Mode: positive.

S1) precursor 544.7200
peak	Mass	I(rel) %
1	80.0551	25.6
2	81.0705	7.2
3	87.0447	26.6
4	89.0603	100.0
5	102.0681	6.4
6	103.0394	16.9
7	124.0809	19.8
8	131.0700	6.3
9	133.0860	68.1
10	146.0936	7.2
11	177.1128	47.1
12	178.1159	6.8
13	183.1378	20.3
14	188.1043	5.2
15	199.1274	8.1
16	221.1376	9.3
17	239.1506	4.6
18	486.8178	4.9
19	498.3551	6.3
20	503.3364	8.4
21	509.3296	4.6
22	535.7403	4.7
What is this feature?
Low-mass fragments fit 103.0394 C4H7O3+, 89.0603 C4H9O2+, 87.0447 C4H7O2+, 81.0705 C6H9+. No confident formula. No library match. Eluted at 276 s.

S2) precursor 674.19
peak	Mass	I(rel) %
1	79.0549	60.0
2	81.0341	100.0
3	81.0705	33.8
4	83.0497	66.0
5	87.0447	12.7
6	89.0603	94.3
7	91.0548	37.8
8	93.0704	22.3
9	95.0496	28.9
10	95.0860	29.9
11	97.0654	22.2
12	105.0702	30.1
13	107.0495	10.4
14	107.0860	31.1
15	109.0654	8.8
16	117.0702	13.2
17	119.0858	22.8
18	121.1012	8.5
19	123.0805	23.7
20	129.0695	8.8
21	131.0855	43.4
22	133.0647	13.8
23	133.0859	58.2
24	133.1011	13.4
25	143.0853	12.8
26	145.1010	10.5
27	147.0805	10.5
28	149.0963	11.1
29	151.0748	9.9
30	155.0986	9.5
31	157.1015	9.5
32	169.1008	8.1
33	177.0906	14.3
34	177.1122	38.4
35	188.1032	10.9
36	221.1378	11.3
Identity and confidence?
Low-mass fragments fit 131.0855 C10H11+, 89.0603 C4H9O2+, 83.0497 C5H7O+, 81.0341 C5H5O+, 79.0549 C6H7+. No confident formula. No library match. Eluted at 274 s.

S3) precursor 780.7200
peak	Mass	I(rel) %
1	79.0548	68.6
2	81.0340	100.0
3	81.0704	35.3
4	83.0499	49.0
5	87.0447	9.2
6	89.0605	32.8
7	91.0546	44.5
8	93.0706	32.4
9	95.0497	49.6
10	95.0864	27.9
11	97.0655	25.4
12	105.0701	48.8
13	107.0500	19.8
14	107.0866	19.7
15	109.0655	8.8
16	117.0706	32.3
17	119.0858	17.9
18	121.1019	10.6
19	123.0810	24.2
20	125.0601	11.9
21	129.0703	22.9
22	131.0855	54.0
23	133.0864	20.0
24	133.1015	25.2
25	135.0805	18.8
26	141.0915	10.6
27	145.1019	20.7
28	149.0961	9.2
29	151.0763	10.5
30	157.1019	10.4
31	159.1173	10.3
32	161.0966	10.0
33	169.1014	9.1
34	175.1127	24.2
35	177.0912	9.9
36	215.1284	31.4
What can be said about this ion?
Low-mass fragments fit 131.0855 C10H11+, 95.0497 C6H7O+, 83.0499 C5H7O+, 81.0340 C5H5O+, 79.0548 C6H7+. No confident formula. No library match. Eluted at 272 s.

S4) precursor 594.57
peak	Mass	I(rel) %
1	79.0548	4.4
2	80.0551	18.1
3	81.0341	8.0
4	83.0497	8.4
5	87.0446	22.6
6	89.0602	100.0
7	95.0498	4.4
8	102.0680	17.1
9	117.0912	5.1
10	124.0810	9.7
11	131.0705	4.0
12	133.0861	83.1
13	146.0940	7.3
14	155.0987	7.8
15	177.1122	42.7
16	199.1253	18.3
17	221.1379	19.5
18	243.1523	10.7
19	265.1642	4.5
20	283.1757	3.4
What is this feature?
Low-mass fragments fit 117.0912 C6H13O2+, 89.0602 C4H9O2+, 87.0446 C4H7O2+, 83.0497 C5H7O+, 81.0341 C5H5O+. No confident formula. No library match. Eluted at 275 s.

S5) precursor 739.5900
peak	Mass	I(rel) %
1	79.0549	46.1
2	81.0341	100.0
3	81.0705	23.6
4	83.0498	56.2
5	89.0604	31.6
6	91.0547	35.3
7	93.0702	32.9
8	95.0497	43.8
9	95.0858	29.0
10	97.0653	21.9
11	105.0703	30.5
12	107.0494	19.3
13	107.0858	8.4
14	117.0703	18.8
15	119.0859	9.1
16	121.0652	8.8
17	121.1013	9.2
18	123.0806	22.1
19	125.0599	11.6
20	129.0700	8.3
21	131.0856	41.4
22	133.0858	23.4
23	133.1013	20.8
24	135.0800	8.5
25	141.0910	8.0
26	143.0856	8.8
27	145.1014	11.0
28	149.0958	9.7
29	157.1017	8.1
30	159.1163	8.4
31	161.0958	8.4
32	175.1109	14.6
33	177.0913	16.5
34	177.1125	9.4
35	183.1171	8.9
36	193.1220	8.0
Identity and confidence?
Low-mass fragments fit 131.0856 C10H11+, 95.0497 C6H7O+, 83.0498 C5H7O+, 81.0341 C5H5O+, 79.0549 C6H7+. No confident formula. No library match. Eluted at 277 s.

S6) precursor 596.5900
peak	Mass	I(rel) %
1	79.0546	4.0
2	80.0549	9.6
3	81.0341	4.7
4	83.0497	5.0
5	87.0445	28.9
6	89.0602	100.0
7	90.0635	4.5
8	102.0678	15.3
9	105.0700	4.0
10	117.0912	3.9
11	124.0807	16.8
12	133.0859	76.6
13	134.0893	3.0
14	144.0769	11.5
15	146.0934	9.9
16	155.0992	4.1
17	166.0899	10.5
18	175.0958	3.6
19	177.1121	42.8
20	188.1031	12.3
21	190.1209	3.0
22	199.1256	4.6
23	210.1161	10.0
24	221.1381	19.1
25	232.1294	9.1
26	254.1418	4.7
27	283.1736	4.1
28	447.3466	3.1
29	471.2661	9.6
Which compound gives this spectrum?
Low-mass fragments fit 144.0769 C5H10N3O2+, 89.0602 C4H9O2+, 87.0445 C4H7O2+. No confident formula. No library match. Eluted at 271 s.

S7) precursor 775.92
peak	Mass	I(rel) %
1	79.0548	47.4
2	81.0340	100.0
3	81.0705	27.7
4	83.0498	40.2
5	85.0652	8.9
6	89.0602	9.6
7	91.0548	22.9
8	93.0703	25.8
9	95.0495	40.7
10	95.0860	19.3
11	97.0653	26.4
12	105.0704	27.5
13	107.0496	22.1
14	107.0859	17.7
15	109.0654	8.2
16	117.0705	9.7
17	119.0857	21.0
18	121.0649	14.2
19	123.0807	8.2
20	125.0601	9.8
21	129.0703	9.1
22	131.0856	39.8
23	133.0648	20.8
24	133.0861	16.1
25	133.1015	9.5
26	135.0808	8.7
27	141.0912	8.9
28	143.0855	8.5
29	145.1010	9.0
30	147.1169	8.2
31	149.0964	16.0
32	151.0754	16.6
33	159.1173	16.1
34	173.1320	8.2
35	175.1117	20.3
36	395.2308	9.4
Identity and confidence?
Low-mass fragments fit 131.0856 C10H11+, 95.0495 C6H7O+, 83.0498 C5H7O+, 81.0340 C5H5O+, 79.0548 C6H7+. No confident formula. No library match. Eluted at 271 s.

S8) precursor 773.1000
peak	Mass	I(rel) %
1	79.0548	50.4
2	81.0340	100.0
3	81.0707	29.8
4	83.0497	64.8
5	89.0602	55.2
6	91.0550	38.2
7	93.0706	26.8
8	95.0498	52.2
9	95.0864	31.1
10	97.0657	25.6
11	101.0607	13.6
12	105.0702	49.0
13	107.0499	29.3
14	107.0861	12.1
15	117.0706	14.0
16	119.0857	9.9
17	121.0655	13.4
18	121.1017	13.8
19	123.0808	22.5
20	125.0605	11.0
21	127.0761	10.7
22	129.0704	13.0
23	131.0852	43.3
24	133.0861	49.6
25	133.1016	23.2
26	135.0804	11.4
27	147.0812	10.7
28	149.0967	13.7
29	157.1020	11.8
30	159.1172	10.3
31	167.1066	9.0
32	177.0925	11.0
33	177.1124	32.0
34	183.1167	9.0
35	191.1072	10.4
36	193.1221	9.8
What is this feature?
Low-mass fragments fit 95.0498 C6H7O+, 89.0602 C4H9O2+, 83.0497 C5H7O+, 81.0340 C5H5O+, 79.0548 C6H7+. No confident formula. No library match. Eluted at 271 s.

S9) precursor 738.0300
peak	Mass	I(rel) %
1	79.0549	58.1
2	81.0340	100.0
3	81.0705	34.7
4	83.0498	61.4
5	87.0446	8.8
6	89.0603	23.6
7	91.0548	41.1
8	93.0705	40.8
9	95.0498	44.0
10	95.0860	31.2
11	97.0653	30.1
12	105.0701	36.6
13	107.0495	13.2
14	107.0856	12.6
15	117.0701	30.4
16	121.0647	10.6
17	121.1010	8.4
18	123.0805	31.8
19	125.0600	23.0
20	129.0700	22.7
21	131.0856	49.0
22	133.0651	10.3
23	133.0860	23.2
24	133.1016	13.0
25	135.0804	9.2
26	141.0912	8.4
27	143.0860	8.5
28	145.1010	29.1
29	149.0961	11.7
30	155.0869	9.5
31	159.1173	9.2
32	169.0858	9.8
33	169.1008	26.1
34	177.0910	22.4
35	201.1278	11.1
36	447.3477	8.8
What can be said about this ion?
Low-mass fragments fit 131.0856 C10H11+, 95.0498 C6H7O+, 83.0498 C5H7O+, 81.0340 C5H5O+, 79.0549 C6H7+. No confident formula. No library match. Eluted at 274 s.

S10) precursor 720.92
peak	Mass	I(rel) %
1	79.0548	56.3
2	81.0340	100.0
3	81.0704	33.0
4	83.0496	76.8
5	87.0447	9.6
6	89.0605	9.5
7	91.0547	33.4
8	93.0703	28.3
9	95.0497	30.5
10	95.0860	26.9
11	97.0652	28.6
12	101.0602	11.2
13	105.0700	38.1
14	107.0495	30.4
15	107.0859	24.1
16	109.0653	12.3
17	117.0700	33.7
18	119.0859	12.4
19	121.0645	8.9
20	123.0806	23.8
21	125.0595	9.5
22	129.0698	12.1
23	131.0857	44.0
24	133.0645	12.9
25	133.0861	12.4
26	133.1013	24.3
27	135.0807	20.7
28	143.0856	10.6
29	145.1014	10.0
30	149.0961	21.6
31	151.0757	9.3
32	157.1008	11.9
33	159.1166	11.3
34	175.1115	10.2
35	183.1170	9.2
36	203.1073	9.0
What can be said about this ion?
Low-mass fragments fit 131.0857 C10H11+, 105.0700 C8H9+, 83.0496 C5H7O+, 81.0340 C5H5O+, 79.0548 C6H7+. No confident formula. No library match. Eluted at 272 s.

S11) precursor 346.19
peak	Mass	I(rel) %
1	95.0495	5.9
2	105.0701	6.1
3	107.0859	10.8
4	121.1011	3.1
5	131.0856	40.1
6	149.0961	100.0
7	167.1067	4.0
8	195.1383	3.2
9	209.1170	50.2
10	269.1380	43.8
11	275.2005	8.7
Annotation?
Low-mass fragments fit 131.0856 C10H11+, 107.0859 C8H11+, 105.0701 C8H9+, 95.0495 C6H7O+. No confident formula. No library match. Eluted at 273 s.

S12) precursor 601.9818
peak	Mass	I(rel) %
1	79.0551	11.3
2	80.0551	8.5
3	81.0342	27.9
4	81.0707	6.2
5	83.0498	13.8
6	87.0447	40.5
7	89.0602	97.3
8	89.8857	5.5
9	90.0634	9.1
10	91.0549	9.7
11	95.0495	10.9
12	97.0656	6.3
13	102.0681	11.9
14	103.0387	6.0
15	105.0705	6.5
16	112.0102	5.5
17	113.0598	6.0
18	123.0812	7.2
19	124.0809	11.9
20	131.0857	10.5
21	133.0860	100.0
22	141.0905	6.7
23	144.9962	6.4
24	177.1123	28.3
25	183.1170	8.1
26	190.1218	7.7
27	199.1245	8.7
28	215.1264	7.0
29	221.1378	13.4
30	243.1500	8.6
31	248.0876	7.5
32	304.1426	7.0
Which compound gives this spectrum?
Low-mass fragments fit 89.0602 C4H9O2+, 87.0447 C4H7O2+, 83.0498 C5H7O+, 81.0342 C5H5O+, 79.0551 C6H7+. No confident formula. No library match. Eluted at 277 s.

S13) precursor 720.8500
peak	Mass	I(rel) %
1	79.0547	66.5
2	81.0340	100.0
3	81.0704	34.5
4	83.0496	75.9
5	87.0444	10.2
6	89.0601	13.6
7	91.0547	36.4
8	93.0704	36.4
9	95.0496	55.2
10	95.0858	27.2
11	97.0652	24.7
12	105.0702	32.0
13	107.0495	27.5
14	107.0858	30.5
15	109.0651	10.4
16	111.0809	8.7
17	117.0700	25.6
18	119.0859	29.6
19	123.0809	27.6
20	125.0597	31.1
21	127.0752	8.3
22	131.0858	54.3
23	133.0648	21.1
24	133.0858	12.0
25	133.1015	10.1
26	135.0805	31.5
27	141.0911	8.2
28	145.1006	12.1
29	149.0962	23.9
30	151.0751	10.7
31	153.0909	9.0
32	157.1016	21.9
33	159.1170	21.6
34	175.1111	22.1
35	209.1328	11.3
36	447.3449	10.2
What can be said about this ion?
Low-mass fragments fit 131.0858 C10H11+, 95.0496 C6H7O+, 83.0496 C5H7O+, 81.0340 C5H5O+, 79.0547 C6H7+. No confident formula. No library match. Eluted at 272 s.

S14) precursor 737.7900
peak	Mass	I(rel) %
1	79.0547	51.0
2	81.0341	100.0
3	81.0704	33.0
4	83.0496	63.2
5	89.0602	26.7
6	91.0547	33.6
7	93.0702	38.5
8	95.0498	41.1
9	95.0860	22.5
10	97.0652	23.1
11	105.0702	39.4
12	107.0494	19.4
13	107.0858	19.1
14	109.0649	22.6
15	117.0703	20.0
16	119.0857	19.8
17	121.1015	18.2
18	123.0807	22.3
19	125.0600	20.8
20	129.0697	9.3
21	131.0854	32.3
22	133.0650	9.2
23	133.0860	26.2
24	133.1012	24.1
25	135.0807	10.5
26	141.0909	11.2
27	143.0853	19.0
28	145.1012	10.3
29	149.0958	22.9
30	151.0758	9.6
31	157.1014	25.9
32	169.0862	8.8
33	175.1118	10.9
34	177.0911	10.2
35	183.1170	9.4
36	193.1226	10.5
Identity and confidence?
Low-mass fragments fit 105.0702 C8H9+, 95.0498 C6H7O+, 83.0496 C5H7O+, 81.0341 C5H5O+, 79.0547 C6H7+. No confident formula. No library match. Eluted at 271 s.

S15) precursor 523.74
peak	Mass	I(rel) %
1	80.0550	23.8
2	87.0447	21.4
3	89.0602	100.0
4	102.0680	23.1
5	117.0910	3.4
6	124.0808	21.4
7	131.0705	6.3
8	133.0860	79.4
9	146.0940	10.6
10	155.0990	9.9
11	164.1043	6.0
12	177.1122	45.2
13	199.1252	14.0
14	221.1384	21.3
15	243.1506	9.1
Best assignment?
Low-mass fragments fit 131.0705 C6H11O3+, 89.0602 C4H9O2+, 87.0447 C4H7O2+. No confident formula. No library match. Eluted at 274 s.

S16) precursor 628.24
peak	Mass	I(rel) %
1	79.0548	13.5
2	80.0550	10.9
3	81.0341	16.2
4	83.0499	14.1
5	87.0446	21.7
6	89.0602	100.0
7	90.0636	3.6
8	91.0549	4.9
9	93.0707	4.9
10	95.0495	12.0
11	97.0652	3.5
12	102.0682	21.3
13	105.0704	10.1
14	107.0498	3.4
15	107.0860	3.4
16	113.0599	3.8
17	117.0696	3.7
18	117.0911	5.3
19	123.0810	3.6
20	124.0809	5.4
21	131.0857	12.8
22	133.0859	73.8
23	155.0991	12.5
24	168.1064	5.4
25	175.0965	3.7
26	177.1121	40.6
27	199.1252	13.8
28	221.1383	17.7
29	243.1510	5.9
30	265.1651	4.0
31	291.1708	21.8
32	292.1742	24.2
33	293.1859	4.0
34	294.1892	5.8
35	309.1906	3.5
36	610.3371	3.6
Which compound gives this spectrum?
Low-mass fragments fit 89.0602 C4H9O2+, 87.0446 C4H7O2+, 83.0499 C5H7O+, 81.0341 C5H5O+, 79.0548 C6H7+. No confident formula. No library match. Eluted at 270 s.

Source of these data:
Organism or sample type: Homo sapiens
Acquired on: Q Exactive
Run details: method: Q Exactive; material: feces
Title: AMG SeedGrant
Repository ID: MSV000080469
